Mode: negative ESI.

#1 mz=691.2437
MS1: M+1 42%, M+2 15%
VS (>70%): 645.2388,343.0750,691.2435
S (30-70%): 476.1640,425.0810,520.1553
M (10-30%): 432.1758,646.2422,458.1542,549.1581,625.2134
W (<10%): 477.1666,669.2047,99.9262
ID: Mass differences fit CH2O2 to 645.2388. Formula candidates: C36H40N2O10P- 0.12. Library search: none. RT = 744 s CE 30.

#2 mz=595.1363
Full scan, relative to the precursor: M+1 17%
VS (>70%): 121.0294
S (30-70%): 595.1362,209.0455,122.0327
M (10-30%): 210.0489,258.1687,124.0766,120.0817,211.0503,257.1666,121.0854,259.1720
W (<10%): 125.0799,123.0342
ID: Best ion formula, uncertain: C30H25O13-. What was isolated is the M+2 isotope of that ion. RT = 745 s CE 30.

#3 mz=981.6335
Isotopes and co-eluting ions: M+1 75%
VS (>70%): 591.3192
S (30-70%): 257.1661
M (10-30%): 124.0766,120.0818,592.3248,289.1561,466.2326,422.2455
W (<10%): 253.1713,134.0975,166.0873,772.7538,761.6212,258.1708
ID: No confident formula. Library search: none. RT = 746 s CE 30.

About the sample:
Acquired on: Thermo Scientific Q Exactive Plus
